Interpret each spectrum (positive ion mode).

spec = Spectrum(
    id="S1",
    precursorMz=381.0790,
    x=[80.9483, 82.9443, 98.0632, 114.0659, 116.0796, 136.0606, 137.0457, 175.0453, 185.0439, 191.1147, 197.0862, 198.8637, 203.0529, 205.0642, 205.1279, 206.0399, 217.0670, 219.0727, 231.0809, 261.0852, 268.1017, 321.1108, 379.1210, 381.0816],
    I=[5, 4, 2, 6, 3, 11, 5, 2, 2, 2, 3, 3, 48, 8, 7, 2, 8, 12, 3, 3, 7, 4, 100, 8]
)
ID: Composition C15H18NaO10+; not identified further. This scan alone may not settle the call. Much of the strong signal is not assigned to this ion. RT 0.2 min.

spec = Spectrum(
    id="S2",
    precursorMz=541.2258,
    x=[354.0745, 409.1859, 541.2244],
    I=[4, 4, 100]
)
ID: Likely formula C24H38O12 ([M+Na]+, ion C24H38NaO12+). Class: Fatty Acyls. Another ion of the same compound would help confirm this. RT 3.3 min.
Annotated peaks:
- 409.1859 = C21H29O8+
- 541.2244 = C24H38NaO12+ (precursor)

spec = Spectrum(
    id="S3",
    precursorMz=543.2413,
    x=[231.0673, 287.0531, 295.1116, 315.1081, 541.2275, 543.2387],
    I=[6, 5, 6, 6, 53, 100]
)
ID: Best ion formula, uncertain: C24H40NaO12+. This scan alone may not settle the call. RT 3.5 min.

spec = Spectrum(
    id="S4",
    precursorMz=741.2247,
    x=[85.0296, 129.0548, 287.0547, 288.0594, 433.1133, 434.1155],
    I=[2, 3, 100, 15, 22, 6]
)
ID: Tentatively CC1OC(Oc2c(-c3ccc(O)cc3)oc3cc(OC4OC(CO)C(O)C(O)C4OC4OC(C)C(O)C(O)C4O)cc(O)c3c2=O)C(O)C(O)C1O or a related isomer (C33H40O19, [M+H]+). Class: Flavonoids. RT 3.7 min.
Annotated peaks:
- 287.0547 = C15H11O6+
- 433.1133 = C21H21O10+
Structure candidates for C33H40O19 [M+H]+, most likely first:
- CC1OC(Oc2cc(O)c3c(=O)c(OC4OC(C)C(O)C(O)C4OC4OC(CO)C(O)C(O)C4O)c(-c4ccc(O)cc4)oc3c2)C(O)C(O)C1O (13%)
- CC1OC(Oc2cc(O)c3c(=O)c(OC4OC(C)C(OC5OC(CO)C(O)C(O)C5O)C(O)C4O)c(-c4ccc(O)cc4)oc3c2)C(O)C(O)C1O (13%)
- Kaempferol-3-Glucoside-2''-Rhamnoside-7-Rhamnoside, CC1OC(Oc2cc(O)c3c(=O)c(OC4OC(CO)C(O)C(O)C4OC4OC(C)C(O)C(O)C4O)c(-c4ccc(O)cc4)oc3c2)C(O)C(O)C1O (8%)
- CC1OC(Oc2c(-c3ccc(O)cc3)oc3cc(OC4OC(CO)C(O)C(O)C4OC4OC(C)C(O)C(O)C4O)cc(O)c3c2=O)C(O)C(O)C1O (8%)
- something else (58%)

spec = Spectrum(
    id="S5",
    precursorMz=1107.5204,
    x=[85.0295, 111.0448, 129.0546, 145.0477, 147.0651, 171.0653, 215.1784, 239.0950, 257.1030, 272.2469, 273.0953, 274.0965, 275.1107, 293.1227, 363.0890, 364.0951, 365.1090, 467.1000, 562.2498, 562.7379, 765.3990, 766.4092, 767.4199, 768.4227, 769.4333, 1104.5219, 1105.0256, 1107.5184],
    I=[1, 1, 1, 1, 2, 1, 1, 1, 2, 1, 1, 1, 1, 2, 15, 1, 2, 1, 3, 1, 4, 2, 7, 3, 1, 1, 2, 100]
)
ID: Tentatively Capsianoside ii, C=CC(C)(CCC=C(C)CCC=C(C)CCC=C(C)COC1OC(C)C(O)C(OC2OC(COC3OC(C)C(O)C(O)C3O)C(O)C(O)C2O)C1O)OC1OC(CO)C(O)C(O)C1OC1OC(CO)C(O)C(O)C1O or a related isomer (C50H84O25, [M+Na]+). Class: Prenol lipids. RT 5.0 min.
Annotated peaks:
- 111.0448 = C6H7O2+
- 129.0546 = C6H9O3+
- 145.0477 = C4H10NaO4+
- 147.0651 = C6H11O4+
- 171.0653 = C8H11O4+
- 215.1784 = C16H23+
- 273.0953 = C12H17O7+
- 275.1107 = C10H20NaO7+
- 293.1227 = C12H21O8+
- 363.0890 = C12H20NaO11+
- 765.3990 = C38H62NaO14+
- 1107.5184 = C50H84NaO25+ (precursor)
Structure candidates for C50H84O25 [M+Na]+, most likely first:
- Capsianoside ii, C=CC(C)(CCC=C(C)CCC=C(C)CCC=C(C)COC1OC(C)C(O)C(OC2OC(COC3OC(C)C(O)C(O)C3O)C(O)C(O)C2O)C1O)OC1OC(CO)C(O)C(O)C1OC1OC(CO)C(O)C(O)C1O (52%)
- C=CC(C)(CCC=C(C)CCC=C(C)CCC=C(C)COC1OC(COC2OC(C)C(O)C(O)C2O)C(OC2OC(C)C(O)C(O)C2O)C(O)C1O)OC1OC(CO)C(O)C(O)C1OC1OC(CO)C(O)C(O)C1O (9%)
- C=CC(C)(CCC=C(C)CCC=C(C)CCC=C(C)COC1OC(COC2OC(C)C(O)C(O)C2O)C(OC2OC(C)C(O)C(O)C2O)C(O)C1O)OC1OC(CO)C(OC2OC(CO)C(O)C(O)C2O)C(O)C1O (4%)
- C=CC(C)(CCC=C(CC)CCC=C(C)CCC=C(C)OC1OC(COC2OC(C)C(O)C(O)C2O)C(OC2OC(C)C(O)C(O)C2O)C(O)C1O)OC1OC(CO)C(OC2OC(CO)C(O)C(O)C2O)C(O)C1O (3%)
- something else (32%)

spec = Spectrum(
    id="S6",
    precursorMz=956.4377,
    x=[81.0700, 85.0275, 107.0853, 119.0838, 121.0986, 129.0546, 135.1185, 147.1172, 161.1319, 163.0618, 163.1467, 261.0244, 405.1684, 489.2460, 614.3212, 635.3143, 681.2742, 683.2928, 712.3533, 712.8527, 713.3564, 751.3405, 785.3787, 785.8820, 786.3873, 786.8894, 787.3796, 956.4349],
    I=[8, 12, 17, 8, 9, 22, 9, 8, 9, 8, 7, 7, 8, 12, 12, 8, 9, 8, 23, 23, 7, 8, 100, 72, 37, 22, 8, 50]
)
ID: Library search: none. Formula: undetermined. By mass alone: 161.1319 C12H17+, 147.1172 C11H15+, 129.0546 C6H9O3+, 107.0853 C8H11+, 85.0275 C4H5O2+, 81.0700 C6H9+. RT 5.5 min.

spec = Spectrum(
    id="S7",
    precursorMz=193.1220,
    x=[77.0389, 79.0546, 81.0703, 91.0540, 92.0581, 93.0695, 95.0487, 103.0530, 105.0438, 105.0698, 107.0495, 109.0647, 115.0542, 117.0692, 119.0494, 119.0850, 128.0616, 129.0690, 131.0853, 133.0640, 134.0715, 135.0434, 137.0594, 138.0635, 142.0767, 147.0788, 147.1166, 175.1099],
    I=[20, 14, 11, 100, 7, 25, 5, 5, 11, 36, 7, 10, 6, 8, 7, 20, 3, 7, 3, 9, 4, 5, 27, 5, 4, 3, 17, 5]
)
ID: Tentatively Senkyunolide A, CCCCC1OC(=O)C2=C1CCC=C2 (C12H16O2, [M+H]+). RT 5.9 min.
Annotated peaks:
- 77.0389 = C6H5+
- 79.0546 = C6H7+
- 81.0703 = C6H9+
- 91.0540 = C7H7+
- 93.0695 = C7H9+
- 95.0487 = C6H7O+ (C6H10O lost)
- 103.0530 = C8H7+ (C4H10O2 lost)
- 105.0698 = C8H9+ (C4H8O2 lost)
- 107.0495 = C7H7O+ (C5H10O lost)
- 109.0647 = C7H9O+ (C5H8O lost)
- 115.0542 = C9H7+ (C3H10O2 lost)
- 117.0692 = C9H9+ (C3H8O2 lost)
- 119.0494 = C8H7O+ (C4H10O lost)
- 119.0850 = C9H11+ (C3H6O2 lost)
- 129.0690 = C10H9+ (C2H8O2 lost)
- 133.0640 = C9H9O+ (C3H8O lost)
- 135.0434 = C8H7O2+ (C4H10 lost)
- 137.0594 = C8H9O2+ (C4H8 lost)
- 147.1166 = C11H15+ (CH2O2 lost)
Structure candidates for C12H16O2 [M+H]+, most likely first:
- Senkyunolide A, CCCCC1OC(=O)C2=C1CCC=C2 (57%)
- 3-butan-2-yl-4,5-dihydro-3H-2-benzofuran-1-one, CCC(C)C1OC(=O)C2=C1CCC=C2 (5%)
- something else (38%)

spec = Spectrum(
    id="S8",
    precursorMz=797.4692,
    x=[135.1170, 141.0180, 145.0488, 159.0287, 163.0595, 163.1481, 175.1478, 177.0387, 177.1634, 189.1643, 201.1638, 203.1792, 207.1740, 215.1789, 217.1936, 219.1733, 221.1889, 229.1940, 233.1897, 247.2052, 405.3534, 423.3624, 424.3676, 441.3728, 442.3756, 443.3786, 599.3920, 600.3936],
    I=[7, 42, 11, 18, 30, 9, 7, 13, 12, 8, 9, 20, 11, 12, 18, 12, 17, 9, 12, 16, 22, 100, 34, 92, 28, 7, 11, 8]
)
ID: Tentatively Soyasaponin III, CC1(C)CC(O)C2(C)CCC3(C)C(=CCC4C5(C)CCC(OC6OC(C(=O)O)C(O)C(O)C6OC6OC(CO)C(O)C(O)C6O)C(C)(CO)C5CCC43C)C2C1 or a related isomer (C42H68O14, [M+H]+). Class: Prenol lipids. RT 5.9 min.
Annotated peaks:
- 135.1170 = C10H15+
- 141.0180 = C6H5O4+
- 145.0488 = C6H9O4+
- 159.0287 = C6H7O5+
- 163.0595 = C6H11O5+
- 163.1481 = C12H19+
- 175.1478 = C13H19+
- 177.0387 = C6H9O6+
- 177.1634 = C13H21+
- 189.1643 = C14H21+
- 201.1638 = C15H21+
- 203.1792 = C15H23+
- 207.1740 = C14H23O+
- 215.1789 = C16H23+
- 217.1936 = C16H25+
- 219.1733 = C15H23O+
- 221.1889 = C15H25O+
- 229.1940 = C17H25+
- 233.1897 = C16H25O+
- 247.2052 = C17H27O+
- 423.3624 = C30H47O+
- 441.3728 = C30H49O2+
- 599.3920 = C36H55O7+
Structure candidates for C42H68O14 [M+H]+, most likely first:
- Soyasaponin III, CC1(C)CC(O)C2(C)CCC3(C)C(=CCC4C5(C)CCC(OC6OC(C(=O)O)C(O)C(O)C6OC6OC(CO)C(O)C(O)C6O)C(C)(CO)C5CCC43C)C2C1 (69%)
- CC1(C)CC2C3=CCC4C5(C)CCC(OC6OC(C(=O)O)C(O)C(O)C6OC6OC(CO)C(O)C(O)C6O)C(C)(CO)C5CCC4(C)C3(C)CCC2(C)CC1O (7%)
- something else (24%)

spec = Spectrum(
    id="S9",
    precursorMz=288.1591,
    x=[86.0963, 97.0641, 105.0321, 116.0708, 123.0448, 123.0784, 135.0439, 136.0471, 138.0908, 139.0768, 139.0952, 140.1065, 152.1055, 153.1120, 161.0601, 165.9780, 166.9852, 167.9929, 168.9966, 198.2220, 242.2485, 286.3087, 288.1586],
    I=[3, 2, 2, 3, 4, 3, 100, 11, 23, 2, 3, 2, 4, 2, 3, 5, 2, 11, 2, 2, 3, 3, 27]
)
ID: Likely formula C17H21NO3 ([M+H]+, ion C17H22NO3+). This scan alone may not settle the call. RT 6.0 min.
Annotated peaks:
- 135.0439 = C8H7O2+
- 138.0908 = C8H12NO+
- 288.1586 = C17H22NO3+ (precursor)

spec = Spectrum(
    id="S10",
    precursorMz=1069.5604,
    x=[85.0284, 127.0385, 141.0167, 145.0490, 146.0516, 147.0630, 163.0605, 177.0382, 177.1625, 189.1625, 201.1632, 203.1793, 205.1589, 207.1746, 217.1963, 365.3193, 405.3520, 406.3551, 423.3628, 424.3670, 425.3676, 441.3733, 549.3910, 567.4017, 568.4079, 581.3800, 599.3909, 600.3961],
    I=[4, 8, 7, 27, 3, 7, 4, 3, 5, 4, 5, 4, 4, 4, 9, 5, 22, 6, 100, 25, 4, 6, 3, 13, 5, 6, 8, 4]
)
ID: [M+H]+ of C54H84O21; probably Soyasaponin bg, CC1=C(O)C(=O)CC(OC2CC(C)(C)CC3C4=CCC5C6(C)CCC(OC7OC(C(=O)O)C(O)C(O)C7OC7OC(CO)C(O)C(O)C7OC7OC(C)C(O)C(O)C7O)C(C)(CO)C6CCC5(C)C4(C)CCC23C)O1 or a near isomer. RT 6.1 min.
Annotated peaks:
- 127.0385 = C6H7O3+
- 145.0490 = C6H9O4+
- 177.1625 = C13H21+
- 189.1625 = C14H21+
- 201.1632 = C15H21+
- 205.1589 = C14H21O+
- 207.1746 = C14H23O+
- 365.3193 = C27H41+
- 405.3520 = C30H45+
- 423.3628 = C30H47O+
- 441.3733 = C30H49O2+
- 599.3909 = C36H55O7+
Structure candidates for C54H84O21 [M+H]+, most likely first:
- Soyasaponin bg, CC1=C(O)C(=O)CC(OC2CC(C)(C)CC3C4=CCC5C6(C)CCC(OC7OC(C(=O)O)C(O)C(O)C7OC7OC(CO)C(O)C(O)C7OC7OC(C)C(O)C(O)C7O)C(C)(CO)C6CCC5(C)C4(C)CCC23C)O1 (71%)
- something else (29%)

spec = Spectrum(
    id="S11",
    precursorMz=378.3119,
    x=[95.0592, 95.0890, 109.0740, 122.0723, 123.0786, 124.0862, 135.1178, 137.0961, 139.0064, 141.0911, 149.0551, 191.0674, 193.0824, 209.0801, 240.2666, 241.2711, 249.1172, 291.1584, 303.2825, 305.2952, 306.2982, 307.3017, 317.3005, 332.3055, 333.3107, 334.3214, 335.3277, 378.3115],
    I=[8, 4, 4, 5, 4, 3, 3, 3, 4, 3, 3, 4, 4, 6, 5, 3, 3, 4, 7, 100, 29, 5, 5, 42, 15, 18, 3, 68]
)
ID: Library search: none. Formula candidates: C22H40N3O2+ 0.17. Neutral losses: CO2 to 334.3214, CH2O2 to 332.3055. RT 6.2 min.

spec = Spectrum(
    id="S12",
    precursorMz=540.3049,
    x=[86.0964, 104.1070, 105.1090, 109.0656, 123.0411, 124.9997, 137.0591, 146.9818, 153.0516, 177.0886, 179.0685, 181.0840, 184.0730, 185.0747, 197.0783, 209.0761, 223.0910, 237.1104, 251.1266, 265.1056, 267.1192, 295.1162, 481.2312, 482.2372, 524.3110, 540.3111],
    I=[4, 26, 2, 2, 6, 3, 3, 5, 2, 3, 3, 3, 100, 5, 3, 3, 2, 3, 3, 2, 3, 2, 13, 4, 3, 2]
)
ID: Best ion formula, uncertain: C26H48NNaO7P+. Class: Glycerophospholipids. RT 6.5 min.
Annotated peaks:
- 104.1070 = C5H14NO+
- 146.9818 = C2H5NaO4P+
- 481.2312 = C23H39NaO7P+ (C3H9N lost)
- 540.3111 = C26H48NNaO7P+ (precursor)

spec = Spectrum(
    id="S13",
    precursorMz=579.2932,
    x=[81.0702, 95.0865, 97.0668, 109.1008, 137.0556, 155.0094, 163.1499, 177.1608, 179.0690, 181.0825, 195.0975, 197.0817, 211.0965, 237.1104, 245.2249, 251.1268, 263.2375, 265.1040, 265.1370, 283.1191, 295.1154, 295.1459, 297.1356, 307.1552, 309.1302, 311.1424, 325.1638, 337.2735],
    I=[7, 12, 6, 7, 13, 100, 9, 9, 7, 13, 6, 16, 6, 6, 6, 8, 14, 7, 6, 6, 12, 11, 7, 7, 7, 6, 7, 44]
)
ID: Best ion formula, uncertain: C32H44NaO8+. RT 6.6 min.
Annotated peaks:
- 81.0702 = C6H9+
- 109.1008 = C8H13+
- 179.0690 = C10H11O3+
- 181.0825 = C8H14NaO3+
- 211.0965 = C11H15O4+
- 245.2249 = C18H29+
- 251.1268 = C14H19O4+
- 263.2375 = C18H31O+
- 265.1040 = C12H18NaO5+
- 295.1154 = C13H20NaO6+
- 309.1302 = C14H22NaO6+
- 311.1424 = C23H19O+
- 325.1638 = C17H25O6+
- 337.2735 = C21H37O3+

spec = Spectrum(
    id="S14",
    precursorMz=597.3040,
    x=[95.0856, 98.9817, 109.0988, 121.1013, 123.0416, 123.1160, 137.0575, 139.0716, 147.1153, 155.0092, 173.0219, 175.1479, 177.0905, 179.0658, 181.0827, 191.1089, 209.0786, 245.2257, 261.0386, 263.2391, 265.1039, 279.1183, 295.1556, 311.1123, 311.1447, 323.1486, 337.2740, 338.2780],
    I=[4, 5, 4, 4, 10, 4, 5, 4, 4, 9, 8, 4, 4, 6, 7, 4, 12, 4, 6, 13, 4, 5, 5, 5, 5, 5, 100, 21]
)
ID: Best ion formula, uncertain: C32H46NaO9+. Class: Glycerophospholipids. RT 6.6 min.
Annotated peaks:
- 137.0575 = C6H10NaO2+
- 181.0827 = C8H14NaO3+
- 209.0786 = C9H14NaO4+
- 261.0386 = C13H9O6+
- 265.1039 = C12H18NaO5+
- 311.1123 = C15H19O7+
- 311.1447 = C14H24NaO6+
- 323.1486 = C17H23O6+
- 337.2740 = C21H37O3+

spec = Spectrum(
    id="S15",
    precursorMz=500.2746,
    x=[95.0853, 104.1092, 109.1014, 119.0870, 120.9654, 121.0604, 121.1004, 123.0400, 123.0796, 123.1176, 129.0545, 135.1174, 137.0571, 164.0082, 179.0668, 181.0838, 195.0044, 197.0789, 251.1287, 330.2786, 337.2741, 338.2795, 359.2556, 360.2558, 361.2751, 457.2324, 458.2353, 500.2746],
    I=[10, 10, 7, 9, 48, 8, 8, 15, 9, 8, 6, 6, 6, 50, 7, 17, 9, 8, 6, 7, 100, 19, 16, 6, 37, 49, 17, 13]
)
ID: Likely the lipid LPE 18:2 (C23H44NO7P, [M+Na]+). RT 6.7 min.
Annotated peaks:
- 95.0853 = C7H11+
- 109.1014 = C8H13+
- 121.1004 = C9H13+
- 123.0796 = C8H11O+
- 129.0545 = C6H9O3+
- 135.1174 = C10H15+
- 137.0571 = C6H10NaO2+
- 164.0082 = C2H8NNaO4P+
- 179.0668 = C8H12NaO3+
- 181.0838 = C8H14NaO3+
- 197.0789 = C8H14NaO4+
- 330.2786 = C22H36NO+
- 337.2741 = C21H37O3+
- 359.2556 = C21H36NaO3+
- 457.2324 = C21H39NaO7P+ (C2H5N lost)
- 500.2746 = C23H44NNaO7P+ (precursor)

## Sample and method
Source given for the study: food metagenome
Instrument: maXis
Method: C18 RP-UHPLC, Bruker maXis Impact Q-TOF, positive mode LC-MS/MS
Extract: ethanol
Material: food and beverage
Title: Global Foodomics dataset 3500
